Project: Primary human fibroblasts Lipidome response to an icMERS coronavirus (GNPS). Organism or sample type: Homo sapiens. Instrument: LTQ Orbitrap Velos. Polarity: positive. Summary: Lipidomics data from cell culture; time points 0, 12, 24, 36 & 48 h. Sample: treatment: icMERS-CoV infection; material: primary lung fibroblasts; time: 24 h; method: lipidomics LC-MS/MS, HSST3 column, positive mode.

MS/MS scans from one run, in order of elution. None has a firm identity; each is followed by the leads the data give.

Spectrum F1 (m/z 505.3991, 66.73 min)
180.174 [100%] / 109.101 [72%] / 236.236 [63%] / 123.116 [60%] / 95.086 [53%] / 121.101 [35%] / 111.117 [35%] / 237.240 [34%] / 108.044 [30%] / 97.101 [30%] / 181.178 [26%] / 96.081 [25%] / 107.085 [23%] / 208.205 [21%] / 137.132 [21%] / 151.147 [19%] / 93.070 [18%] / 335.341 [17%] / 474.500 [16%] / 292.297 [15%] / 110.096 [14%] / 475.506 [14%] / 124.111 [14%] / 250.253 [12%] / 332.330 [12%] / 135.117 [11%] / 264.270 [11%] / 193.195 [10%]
Best ion formula, uncertain: C30H53N2O4+. This scan alone may not settle the call. Confidence 0.74.
Assigned peaks: 335.341 C22H43N2+ loss of C8H10O4; 332.330 C23H42N+ loss of C7H11NO4; 292.297 C20H38N+; 264.270 C18H34N+; 250.253 C17H32N+; 236.236 C16H30N+; 208.205 C14H26N+; 193.195 C14H25+; 180.174 C12H22N+; 151.147 C11H19+; 137.132 C10H17+; 135.117 C10H15+; 124.111 C8H14N+; 123.116 C9H15+; 121.101 C9H13+; 111.117 C8H15+; 110.096 C7H12N+; 109.101 C8H13+; 108.044 C6H6NO+; 107.085 C8H11+; 97.101 C7H13+; 96.081 C6H10N+; 95.086 C7H11+; 93.070 C7H9+

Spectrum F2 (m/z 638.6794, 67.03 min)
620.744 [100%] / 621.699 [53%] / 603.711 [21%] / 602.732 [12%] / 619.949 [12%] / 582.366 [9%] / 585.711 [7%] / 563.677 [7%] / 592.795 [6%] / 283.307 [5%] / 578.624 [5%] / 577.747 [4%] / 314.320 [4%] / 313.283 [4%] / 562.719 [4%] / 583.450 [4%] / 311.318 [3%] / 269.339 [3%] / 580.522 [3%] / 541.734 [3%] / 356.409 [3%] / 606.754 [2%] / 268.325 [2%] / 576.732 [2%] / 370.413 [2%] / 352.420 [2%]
Best ion formula, uncertain: C42H88NO2+. This scan alone may not settle the call.

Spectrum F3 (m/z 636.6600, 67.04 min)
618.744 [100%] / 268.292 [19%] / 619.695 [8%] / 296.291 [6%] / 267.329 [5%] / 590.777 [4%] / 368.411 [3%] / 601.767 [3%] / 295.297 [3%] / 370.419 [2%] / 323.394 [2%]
Best ion formula, uncertain: C42H86NO2+. This scan alone may not settle the call.

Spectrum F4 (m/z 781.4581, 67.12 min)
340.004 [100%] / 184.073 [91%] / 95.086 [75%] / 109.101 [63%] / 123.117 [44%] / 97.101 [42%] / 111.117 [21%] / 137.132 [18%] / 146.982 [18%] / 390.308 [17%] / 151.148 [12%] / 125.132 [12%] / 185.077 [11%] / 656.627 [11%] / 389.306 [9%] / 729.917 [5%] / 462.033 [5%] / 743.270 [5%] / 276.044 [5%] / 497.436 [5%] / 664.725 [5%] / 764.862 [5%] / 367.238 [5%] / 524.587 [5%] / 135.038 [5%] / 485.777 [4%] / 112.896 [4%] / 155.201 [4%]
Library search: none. Formula: undetermined. Fragments with one fitting formula: 125.132 C9H17+, 111.117 C8H15+, 109.101 C8H13+, 97.101 C7H13+, 95.086 C7H11+.

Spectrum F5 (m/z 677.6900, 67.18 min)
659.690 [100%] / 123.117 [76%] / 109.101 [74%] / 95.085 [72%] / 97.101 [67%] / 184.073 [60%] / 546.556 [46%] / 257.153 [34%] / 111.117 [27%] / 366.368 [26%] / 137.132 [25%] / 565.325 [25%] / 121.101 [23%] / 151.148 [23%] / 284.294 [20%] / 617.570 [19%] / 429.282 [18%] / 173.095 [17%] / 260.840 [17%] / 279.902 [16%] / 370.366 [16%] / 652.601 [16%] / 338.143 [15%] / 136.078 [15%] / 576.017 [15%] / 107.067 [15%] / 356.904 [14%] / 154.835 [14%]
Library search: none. Formula: undetermined. Fragments with one fitting formula: 111.117 C8H15+, 109.101 C8H13+, 97.101 C7H13+.

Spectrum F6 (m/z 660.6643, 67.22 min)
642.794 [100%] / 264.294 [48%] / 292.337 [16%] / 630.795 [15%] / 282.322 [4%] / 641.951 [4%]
Likely inorganic or metal-containing ion. Confidence 0.80.

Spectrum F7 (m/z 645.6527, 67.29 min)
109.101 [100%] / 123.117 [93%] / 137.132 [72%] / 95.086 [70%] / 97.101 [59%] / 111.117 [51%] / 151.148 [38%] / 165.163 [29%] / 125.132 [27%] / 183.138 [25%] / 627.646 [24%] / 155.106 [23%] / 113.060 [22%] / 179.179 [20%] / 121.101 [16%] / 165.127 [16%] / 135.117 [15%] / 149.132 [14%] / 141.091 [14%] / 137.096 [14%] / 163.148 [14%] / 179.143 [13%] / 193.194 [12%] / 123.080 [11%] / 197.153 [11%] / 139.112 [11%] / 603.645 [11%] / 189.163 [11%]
Best ion formula, uncertain: C44H85O2+. Confidence 0.64.
Assigned peaks: 627.646 C44H83O+ loss of H2O; 603.645 C42H83O+ loss of C2H2O; 197.153 C12H21O2+; 193.194 C14H25+; 189.163 C14H21+; 183.138 C11H19O2+; 179.179 C13H23+; 179.143 C12H19O+; 165.163 C12H21+; 165.127 C11H17O+; 163.148 C12H19+; 155.106 C9H15O2+; 151.148 C11H19+; 149.132 C11H17+; 141.091 C8H13O2+; 139.112 C9H15O+; 137.132 C10H17+; 137.096 C9H13O+; 135.117 C10H15+; 125.132 C9H17+; 123.117 C9H15+; 123.080 C8H11O+; 121.101 C9H13+; 113.060 C6H9O2+; 111.117 C8H15+; 109.101 C8H13+; 97.101 C7H13+; 95.086 C7H11+

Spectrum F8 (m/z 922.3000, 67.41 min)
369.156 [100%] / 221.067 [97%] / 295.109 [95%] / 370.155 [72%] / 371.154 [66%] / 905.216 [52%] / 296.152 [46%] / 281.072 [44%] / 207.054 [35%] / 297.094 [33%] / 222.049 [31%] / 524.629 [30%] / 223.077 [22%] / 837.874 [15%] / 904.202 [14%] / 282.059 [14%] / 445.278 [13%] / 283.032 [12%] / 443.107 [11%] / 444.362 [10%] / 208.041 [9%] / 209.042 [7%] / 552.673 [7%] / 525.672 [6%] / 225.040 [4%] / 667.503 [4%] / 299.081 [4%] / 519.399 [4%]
Likely siloxane background ion. This scan alone may not settle the call. Confidence 0.93.

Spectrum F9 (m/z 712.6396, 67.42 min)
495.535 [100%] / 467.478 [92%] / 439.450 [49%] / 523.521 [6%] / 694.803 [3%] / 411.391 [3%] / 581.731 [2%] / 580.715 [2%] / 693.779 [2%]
Ion formula C43H86NO6+; adduct and structure open. Class: Glycerolipids. This scan alone may not settle the call. Confidence 0.94.
Assigned peaks: 467.478 C31H63O2+; 439.450 C29H59O2+

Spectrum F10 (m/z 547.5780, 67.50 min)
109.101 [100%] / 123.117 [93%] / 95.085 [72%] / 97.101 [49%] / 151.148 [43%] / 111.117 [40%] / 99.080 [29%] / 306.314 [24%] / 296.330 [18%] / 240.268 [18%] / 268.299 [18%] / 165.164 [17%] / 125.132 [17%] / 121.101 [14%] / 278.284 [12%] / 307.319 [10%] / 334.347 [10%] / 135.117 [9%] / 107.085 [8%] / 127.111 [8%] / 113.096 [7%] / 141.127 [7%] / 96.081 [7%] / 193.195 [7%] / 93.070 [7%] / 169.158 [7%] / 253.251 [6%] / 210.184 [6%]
Best ion formula, uncertain: C38H75O+. Confidence 0.62.
Assigned peaks: 253.251 C17H33O+; 193.195 C14H25+; 169.158 C11H21O+; 165.164 C12H21+; 151.148 C11H19+; 141.127 C9H17O+; 135.117 C10H15+; 127.111 C8H15O+; 125.132 C9H17+; 123.117 C9H15+; 121.101 C9H13+; 113.096 C7H13O+; 111.117 C8H15+; 109.101 C8H13+; 107.085 C8H11+; 99.080 C6H11O+; 97.101 C7H13+; 95.085 C7H11+; 93.070 C7H9+

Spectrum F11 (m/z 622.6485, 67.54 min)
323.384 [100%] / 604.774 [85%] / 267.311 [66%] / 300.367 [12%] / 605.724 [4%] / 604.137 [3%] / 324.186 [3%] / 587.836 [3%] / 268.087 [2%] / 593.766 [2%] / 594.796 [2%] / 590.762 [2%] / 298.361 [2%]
Best ion formula, uncertain: C41H84NO2+. This scan alone may not settle the call. Much of the strong signal is not assigned to this ion.

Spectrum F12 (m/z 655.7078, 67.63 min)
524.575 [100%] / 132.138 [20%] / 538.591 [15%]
Likely inorganic or metal-containing ion. Confidence 0.80.

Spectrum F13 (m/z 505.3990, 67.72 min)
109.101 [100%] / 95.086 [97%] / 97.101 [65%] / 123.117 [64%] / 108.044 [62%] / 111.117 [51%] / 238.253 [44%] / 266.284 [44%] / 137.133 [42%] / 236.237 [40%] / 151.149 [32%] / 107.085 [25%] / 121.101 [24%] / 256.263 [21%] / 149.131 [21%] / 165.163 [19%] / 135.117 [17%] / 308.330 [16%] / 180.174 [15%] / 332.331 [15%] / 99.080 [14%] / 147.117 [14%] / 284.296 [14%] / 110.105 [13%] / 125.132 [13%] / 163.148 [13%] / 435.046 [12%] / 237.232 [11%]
Best ion formula, uncertain: C30H53N2O4+. Confidence 0.51.
Assigned peaks: 332.331 C23H42N+ loss of C7H11NO4; 308.330 C21H42N+ loss of C9H11NO4; 284.296 C18H38NO+; 266.284 C18H36N+; 256.263 C16H34NO+; 238.253 C16H32N+; 237.232 C15H29N2+; 236.237 C16H30N+; 180.174 C12H22N+; 165.163 C12H21+; 163.148 C12H19+; 151.149 C11H19+; 149.131 C11H17+; 147.117 C11H15+; 137.133 C10H17+; 135.117 C10H15+; 125.132 C9H17+; 123.117 C9H15+; 121.101 C9H13+; 111.117 C8H15+; 109.101 C8H13+; 108.044 C6H6NO+; 107.085 C8H11+; 99.080 C6H11O+; 97.101 C7H13+; 95.086 C7H11+

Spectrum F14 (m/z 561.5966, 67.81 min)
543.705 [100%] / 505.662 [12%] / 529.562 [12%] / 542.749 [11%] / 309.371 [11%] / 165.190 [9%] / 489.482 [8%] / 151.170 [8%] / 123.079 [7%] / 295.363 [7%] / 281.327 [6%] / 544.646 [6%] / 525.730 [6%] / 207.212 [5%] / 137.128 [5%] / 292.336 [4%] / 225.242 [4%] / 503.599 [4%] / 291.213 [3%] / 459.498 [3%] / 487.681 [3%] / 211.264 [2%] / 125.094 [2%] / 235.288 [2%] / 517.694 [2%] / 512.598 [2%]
Best ion formula, uncertain: C39H77O+. This ion alone may not settle the call.

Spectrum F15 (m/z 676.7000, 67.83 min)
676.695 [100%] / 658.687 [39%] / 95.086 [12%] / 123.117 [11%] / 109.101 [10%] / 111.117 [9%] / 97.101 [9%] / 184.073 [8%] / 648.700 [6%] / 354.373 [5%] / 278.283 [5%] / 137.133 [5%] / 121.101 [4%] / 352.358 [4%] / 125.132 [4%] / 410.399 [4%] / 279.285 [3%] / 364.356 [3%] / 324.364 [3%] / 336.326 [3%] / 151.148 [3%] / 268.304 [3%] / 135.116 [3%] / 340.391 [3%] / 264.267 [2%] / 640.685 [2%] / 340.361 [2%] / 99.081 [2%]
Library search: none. Ranked ion formulas (unconfirmed): C45H90NO2+ (91% of fragment height). Under C45H90NO2+: fragments: 658.687 C45H88NO+, 648.700 C44H90NO+, 410.399 C26H52NO2+, 364.356 C24H46NO+, 354.373 C23H48NO+, 352.358 C23H46NO+, 340.391 C23H50N+, 336.326 C22H42NO+, 324.364 C22H46N+, 278.283 C19H36N+, 264.267 C18H34N+, 151.148 C11H19+, 137.133 C10H17+, 135.116 C10H15+, 125.132 C9H17+, 123.117 C9H15+, 121.101 C9H13+, 111.117 C8H15+, 109.101 C8H13+, 99.081 C6H11O+, 97.101 C7H13+, 95.086 C7H11+. Neutral losses: H2O to 658.687.
